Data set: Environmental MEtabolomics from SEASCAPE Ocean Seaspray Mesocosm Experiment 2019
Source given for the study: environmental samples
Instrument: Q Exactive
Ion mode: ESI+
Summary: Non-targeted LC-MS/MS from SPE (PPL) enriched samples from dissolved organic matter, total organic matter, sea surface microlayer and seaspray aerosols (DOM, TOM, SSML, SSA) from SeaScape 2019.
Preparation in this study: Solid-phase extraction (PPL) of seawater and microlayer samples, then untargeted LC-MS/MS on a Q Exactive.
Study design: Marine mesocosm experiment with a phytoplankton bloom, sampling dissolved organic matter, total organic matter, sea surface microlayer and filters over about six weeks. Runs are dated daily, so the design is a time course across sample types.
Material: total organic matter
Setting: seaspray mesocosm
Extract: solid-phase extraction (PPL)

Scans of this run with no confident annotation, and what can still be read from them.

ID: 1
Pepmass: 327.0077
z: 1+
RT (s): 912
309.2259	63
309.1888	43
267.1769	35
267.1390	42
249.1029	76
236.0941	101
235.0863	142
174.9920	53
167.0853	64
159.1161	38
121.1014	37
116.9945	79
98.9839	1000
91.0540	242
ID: Likely formula C9H18Cl3O4P ([M+H]+, ion C9H19Cl3O4P+). Confidence 0.74.
Fragment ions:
  m/z 91.0540 C7H7+

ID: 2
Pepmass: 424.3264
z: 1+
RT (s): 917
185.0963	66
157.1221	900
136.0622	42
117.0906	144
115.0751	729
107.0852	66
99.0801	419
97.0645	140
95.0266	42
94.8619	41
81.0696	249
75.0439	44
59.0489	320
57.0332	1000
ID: [M+NH4]+ of C21H42O7; best candidate, uncertain: C=CCOCC(C)OCC(C)OCC(C)OCC(C)OCC(C)OCC(C)O. Class: Organooxygen compounds. Confidence 0.62.
Chance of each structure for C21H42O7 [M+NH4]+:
  62% C=CCOCC(C)OCC(C)OCC(C)OCC(C)OCC(C)OCC(C)O
  3% C=CCOC(C)COC(C)COC(C)COC(C)COC(C)COC(C)CO (in silico)
  35% something else
Fragment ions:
  m/z 57.0332 C3H5O+
  m/z 59.0489 C3H7O+
  m/z 75.0439 C3H7O2+
  m/z 81.0696 C6H9+
  m/z 97.0645 C6H9O+
  m/z 99.0801 C6H11O+
  m/z 107.0852 C8H11+
  m/z 115.0751 C6H11O2+
  m/z 117.0906 C6H13O2+
  m/z 157.1221 C9H17O2+
  m/z 185.0963 C13H13O+

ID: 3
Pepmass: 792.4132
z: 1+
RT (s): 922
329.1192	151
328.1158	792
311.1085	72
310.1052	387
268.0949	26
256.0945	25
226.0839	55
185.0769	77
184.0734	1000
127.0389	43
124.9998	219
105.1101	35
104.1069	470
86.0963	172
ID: Low-mass fragments fit 104.1069 C5H14NO+, 86.0963 C5H12N+.

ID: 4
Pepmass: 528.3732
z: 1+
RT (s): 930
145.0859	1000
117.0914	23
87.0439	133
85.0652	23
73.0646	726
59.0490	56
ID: Likely formula C25H50O10 ([M+NH4]+, ion C25H54NO10+). Confidence 0.84.
Fragment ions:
  m/z 59.0490 C3H7O+
  m/z 73.0646 C4H9O+
  m/z 87.0439 C4H7O2+
  m/z 145.0859 C7H13O3+

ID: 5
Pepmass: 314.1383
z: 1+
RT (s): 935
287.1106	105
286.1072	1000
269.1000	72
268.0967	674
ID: [M+H]+ of C18H19NO4, probably Coumarin 314, CCOC(=O)c1cc2cc3c4c(c2oc1=O)CCCN4CCC3. Class: Coumarins and derivatives. Confidence 0.86.
Chance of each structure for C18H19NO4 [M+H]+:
  86% Coumarin 314, CCOC(=O)c1cc2cc3c4c(c2oc1=O)CCCN4CCC3
  14% something else
Fragment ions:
  m/z 268.0967 C16H14NO3+
  m/z 286.1072 C16H16NO4+

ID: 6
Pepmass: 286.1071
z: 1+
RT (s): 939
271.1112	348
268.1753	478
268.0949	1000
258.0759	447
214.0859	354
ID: Composition C16H16NO4+; not identified further. This scan alone may not settle the call.

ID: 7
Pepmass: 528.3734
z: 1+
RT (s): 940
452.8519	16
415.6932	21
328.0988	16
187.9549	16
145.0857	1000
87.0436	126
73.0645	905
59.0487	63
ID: Likely formula C25H50O10 ([M+NH4]+, ion C25H54NO10+). Confidence 0.84.
Fragment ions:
  m/z 59.0487 C3H7O+
  m/z 73.0645 C4H9O+
  m/z 87.0436 C4H7O2+
  m/z 145.0857 C7H13O3+

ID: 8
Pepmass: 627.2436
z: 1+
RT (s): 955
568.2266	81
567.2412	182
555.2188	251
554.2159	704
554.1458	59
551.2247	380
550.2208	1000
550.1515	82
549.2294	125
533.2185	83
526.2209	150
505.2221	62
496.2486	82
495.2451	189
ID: Likely formula C31H40O12 ([M+Na]+, ion C31H40NaO12+). This scan alone may not settle the call. Confidence 0.79.
Fragment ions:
  m/z 505.2221 C30H33O7+
  m/z 526.2209 C29H34O9+•
  m/z 533.2185 C31H33O8+
  m/z 550.2208 C31H34O9+•
  m/z 554.2159 C30H34O10+•

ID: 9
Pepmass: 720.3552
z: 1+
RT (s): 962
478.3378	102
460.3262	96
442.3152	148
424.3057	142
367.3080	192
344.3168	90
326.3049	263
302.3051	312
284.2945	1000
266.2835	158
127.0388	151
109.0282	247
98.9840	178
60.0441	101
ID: Low-mass fragments fit 127.0388 C6H7O3+, 109.0282 C6H5O2+, 60.0441 C2H6NO+. Ranked ion formulas (unconfirmed): C30H59NO16P+ (score 0.20, explains 100%).

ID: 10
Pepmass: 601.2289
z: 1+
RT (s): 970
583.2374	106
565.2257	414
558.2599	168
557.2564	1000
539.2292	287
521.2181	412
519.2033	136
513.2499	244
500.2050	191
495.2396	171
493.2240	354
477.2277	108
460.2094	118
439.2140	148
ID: Likely formula C32H32N4O8 ([M+H]+, ion C32H33N4O8+). This scan alone may not settle the call. Confidence 0.77.
Fragment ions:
  m/z 460.2094 C26H28N4O4+•
  m/z 493.2240 C30H29N4O3+
  m/z 495.2396 C30H31N4O3+
  m/z 513.2499 C30H33N4O4+
  m/z 519.2033 C31H27N4O4+
  m/z 539.2292 C31H31N4O5+

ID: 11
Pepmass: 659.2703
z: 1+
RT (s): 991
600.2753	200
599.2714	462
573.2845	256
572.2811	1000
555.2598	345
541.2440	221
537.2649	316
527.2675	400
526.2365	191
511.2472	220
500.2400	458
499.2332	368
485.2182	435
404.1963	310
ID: Likely formula C35H38N4O9 ([M+H]+, ion C35H39N4O9+). This scan alone may not settle the call. Confidence 0.71.
Fragment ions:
  m/z 404.1963 C24H26N3O3+
  m/z 527.2675 C33H37NO5+•

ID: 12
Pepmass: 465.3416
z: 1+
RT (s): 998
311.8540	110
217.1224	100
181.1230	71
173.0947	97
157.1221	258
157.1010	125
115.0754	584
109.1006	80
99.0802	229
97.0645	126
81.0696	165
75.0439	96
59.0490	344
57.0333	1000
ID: Likely formula C24H48O8 ([M+H]+, ion C24H49O8+). Class: Organooxygen compounds. Confidence 0.85.
Chance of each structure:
  16% C=CCOCC(C)OCC(C)OCC(C)OCC(C)OCC(C)OCC(C)OCC(C)O as [M+H]+ (in silico)
  10% PPG (8), CC(O)COC(C)COC(C)COC(C)COC(C)COC(C)COC(C)COC(C)CO as [M+H-H2O]+
  74% something else
Fragment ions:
  m/z 57.0333 C3H5O+
  m/z 59.0490 C3H7O+
  m/z 75.0439 C3H7O2+
  m/z 81.0696 C6H9+
  m/z 97.0645 C6H9O+
  m/z 99.0802 C6H11O+
  m/z 109.1006 C8H13+
  m/z 115.0754 C6H11O2+
  m/z 157.1010 C12H13+
  m/z 157.1221 C9H17O2+
  m/z 181.1230 C11H17O2+
  m/z 217.1224 C14H17O2+

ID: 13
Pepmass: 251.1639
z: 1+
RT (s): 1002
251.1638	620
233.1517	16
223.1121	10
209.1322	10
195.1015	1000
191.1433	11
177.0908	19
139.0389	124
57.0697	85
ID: [M+H]+ of C15H22O3; best candidate, uncertain: 3,5-Di-Tert-Butyl-4-Hydroxybenzoic Acid, CC(C)(C)c1cc(C(=O)O)cc(C(C)(C)C)c1O. Class: Benzene and substituted derivatives. Confidence 0.57.
Chance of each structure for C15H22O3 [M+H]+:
  57% 3,5-Di-Tert-Butyl-4-Hydroxybenzoic Acid, CC(C)(C)c1cc(C(=O)O)cc(C(C)(C)C)c1O
  43% something else
Fragment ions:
  m/z 57.0697 C4H9+
  m/z 139.0389 C7H7O3+
  m/z 195.1015 C11H15O3+
  m/z 251.1638 C15H23O3+ (precursor)

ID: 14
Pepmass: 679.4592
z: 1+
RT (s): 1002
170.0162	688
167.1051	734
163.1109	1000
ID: [M+Na]+ of C33H68O12, probably PPG (11), CC(O)COC(C)COC(C)COC(C)COC(C)COC(C)COC(C)COC(C)COC(C)COC(C)COC(C)CO. Class: Organooxygen compounds. This ion alone may not settle the call. Confidence 0.88.
Fragment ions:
  m/z 163.1109 C11H15O+
  m/z 167.1051 C8H16NaO2+

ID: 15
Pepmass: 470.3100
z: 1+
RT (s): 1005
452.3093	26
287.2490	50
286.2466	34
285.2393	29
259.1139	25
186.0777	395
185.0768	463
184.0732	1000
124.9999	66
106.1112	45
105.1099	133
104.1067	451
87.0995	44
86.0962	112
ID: Low-mass fragments fit 104.1067 C5H14NO+, 86.0962 C5H12N+.

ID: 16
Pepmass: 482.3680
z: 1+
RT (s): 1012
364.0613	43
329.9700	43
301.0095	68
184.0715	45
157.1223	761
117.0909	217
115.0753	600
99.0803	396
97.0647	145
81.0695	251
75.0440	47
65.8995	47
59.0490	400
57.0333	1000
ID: Likely formula C24H48O8 ([M+NH4]+, ion C24H52NO8+). Class: Organooxygen compounds. Confidence 0.89.
Chance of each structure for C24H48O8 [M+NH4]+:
  22% C=CCOCC(C)OCC(C)OCC(C)OCC(C)OCC(C)OCC(C)OCC(C)O (in silico)
  78% something else
Fragment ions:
  m/z 57.0333 C3H5O+
  m/z 59.0490 C3H7O+
  m/z 75.0440 C3H7O2+
  m/z 81.0695 C6H9+
  m/z 97.0647 C6H9O+
  m/z 99.0803 C6H11O+
  m/z 115.0753 C6H11O2+
  m/z 117.0909 C6H13O2+
  m/z 157.1223 C9H17O2+

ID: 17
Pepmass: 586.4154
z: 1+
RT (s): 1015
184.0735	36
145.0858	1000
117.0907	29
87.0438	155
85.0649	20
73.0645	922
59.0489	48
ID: Likely formula C28H56O11 ([M+NH4]+, ion C28H60NO11+). Confidence 0.77.
Fragment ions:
  m/z 59.0489 C3H7O+
  m/z 73.0645 C4H9O+
  m/z 87.0438 C4H7O2+
  m/z 145.0858 C7H13O3+

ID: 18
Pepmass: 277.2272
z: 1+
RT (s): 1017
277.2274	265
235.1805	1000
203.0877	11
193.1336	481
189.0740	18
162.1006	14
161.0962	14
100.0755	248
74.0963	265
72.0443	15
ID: [M+H]+ of C17H28N2O; best candidate, uncertain: 3-[2,6-di(propan-2-yl)phenyl]-1,1-diethylurea, CCN(CC)C(=O)Nc1c(C(C)C)cccc1C(C)C. Class: Benzene and substituted derivatives. Confidence 0.66.
Chance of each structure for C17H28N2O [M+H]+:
  66% 3-[2,6-di(propan-2-yl)phenyl]-1,1-diethylurea, CCN(CC)C(=O)Nc1c(C(C)C)cccc1C(C)C
  34% something else
Fragment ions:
  m/z 74.0963 C4H12N+
  m/z 100.0755 C5H10NO+
  m/z 193.1336 C11H17N2O+
  m/z 235.1805 C14H23N2O+
  m/z 277.2274 C17H29N2O+ (precursor)

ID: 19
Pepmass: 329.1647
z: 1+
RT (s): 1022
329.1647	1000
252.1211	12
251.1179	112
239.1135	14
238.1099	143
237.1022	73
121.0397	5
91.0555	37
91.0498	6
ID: Likely formula C22H20N2O ([M+H]+, ion C22H21N2O+). Confidence 0.88.
Fragment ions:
  m/z 237.1022 C15H13N2O+
  m/z 238.1099 C15H14N2O+•
  m/z 251.1179 C16H15N2O+
  m/z 329.1647 C22H21N2O+ (precursor)

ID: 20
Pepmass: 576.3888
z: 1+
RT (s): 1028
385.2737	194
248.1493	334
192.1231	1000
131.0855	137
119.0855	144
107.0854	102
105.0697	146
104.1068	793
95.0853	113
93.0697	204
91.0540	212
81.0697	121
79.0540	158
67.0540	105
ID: Best ion formula, uncertain: C33H54NO7+. Confidence 0.82.
Fragment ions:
  m/z 67.0540 C5H7+
  m/z 79.0540 C6H7+
  m/z 81.0697 C6H9+
  m/z 91.0540 C7H7+
  m/z 93.0697 C7H9+
  m/z 95.0853 C7H11+
  m/z 104.1068 C5H14NO+
  m/z 105.0697 C8H9+
  m/z 107.0854 C8H11+
  m/z 119.0855 C9H11+
  m/z 131.0855 C10H11+
  m/z 192.1231 C8H18NO4+
  m/z 248.1493 C11H22NO5+
  m/z 385.2737 C25H37O3+

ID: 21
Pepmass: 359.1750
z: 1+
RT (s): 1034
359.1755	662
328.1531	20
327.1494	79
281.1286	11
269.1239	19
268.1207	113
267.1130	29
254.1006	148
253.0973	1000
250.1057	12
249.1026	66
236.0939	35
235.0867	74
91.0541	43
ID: Likely formula C23H22N2O2 ([M+H]+, ion C23H23N2O2+). Confidence 0.88.
Fragment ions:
  m/z 91.0541 C7H7+
  m/z 235.0867 C15H11N2O+
  m/z 249.1026 C16H13N2O+
  m/z 253.0973 C15H13N2O2+
  m/z 268.1207 C16H16N2O2+•
  m/z 327.1494 C22H19N2O+
  m/z 359.1755 C23H23N2O2+ (precursor)

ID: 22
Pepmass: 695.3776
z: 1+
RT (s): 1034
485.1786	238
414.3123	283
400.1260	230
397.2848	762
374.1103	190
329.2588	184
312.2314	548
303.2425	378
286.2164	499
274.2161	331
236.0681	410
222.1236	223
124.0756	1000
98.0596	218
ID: Low-mass fragments fit 124.0756 C7H10NO+, 98.0596 C5H8NO+.

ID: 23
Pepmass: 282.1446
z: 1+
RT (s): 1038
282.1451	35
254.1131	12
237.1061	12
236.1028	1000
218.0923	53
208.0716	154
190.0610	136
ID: [M+H]+ of C13H19N3O4; best candidate, uncertain: CCOC(=O)C(=CNc1cc(C)nn1C)C(=O)OCC. Confidence 0.52.
Chance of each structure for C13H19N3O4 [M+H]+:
  52% CCOC(=O)C(=CNc1cc(C)nn1C)C(=O)OCC
  6% CCOC(=O)C(=CNc1ccnn1CC)C(=O)OCC
  5% CCOC(=O)Nc1cc(NC(=O)OCC)c(C)nc1C
  37% something else
Fragment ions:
  m/z 208.0716 C9H10N3O3+
  m/z 218.0923 C11H12N3O2+
  m/z 236.1028 C11H14N3O3+
  m/z 282.1451 C13H20N3O4+ (precursor)

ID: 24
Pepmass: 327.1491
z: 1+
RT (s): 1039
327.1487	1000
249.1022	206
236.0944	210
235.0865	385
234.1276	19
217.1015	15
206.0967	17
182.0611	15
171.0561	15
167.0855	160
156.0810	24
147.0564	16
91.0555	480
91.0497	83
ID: Precursor loses C6H6 to 249.1022. Low-mass fragments fit 156.0810 C11H10N+. Ranked ion formulas (unconfirmed): C19H20FN2O2+ (score 0.20, explains 91%).

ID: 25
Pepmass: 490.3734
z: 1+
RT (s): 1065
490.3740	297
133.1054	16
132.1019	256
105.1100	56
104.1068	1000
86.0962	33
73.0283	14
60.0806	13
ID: [M+H]+ of C26H51NO7; probably LDGCC 16:0, CCCCCCCCCCCCCCCC(=O)OCC(O)COC(OCC[N+](C)(C)C)C(=O)[O-] or a near isomer. Confidence 0.84.
Chance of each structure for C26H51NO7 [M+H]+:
  84% LDGCC 16:0, CCCCCCCCCCCCCCCC(=O)OCC(O)COC(OCC[N+](C)(C)C)C(=O)[O-]
  16% something else
Fragment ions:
  m/z 104.1068 C5H14NO+
  m/z 132.1019 C6H14NO2+
  m/z 490.3740 C26H52NO7+ (precursor)

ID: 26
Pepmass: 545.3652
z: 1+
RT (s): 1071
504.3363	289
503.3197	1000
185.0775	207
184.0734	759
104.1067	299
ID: Precursor loses C3H6 to 503.3197. Low-mass fragments fit 104.1067 C5H14NO+.

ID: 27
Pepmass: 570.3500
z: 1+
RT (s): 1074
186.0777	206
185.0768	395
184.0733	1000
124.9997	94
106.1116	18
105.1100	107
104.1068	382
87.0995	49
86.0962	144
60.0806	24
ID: Low-mass fragments fit 104.1068 C5H14NO+, 86.0962 C5H12N+.

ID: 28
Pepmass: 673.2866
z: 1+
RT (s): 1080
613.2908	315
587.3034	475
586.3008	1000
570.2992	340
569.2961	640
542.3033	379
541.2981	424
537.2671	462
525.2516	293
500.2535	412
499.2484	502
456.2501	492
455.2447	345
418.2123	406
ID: Best ion formula, uncertain: C36H41N4O9+. This scan alone may not settle the call.

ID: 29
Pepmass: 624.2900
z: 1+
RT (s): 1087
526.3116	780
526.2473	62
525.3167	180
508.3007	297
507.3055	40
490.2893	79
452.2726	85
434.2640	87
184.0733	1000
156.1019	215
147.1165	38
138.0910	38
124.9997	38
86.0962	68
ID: Precursor loses H3PO4 to 526.3116. Low-mass fragments fit 156.1019 C8H14NO2+, 86.0962 C5H12N+.
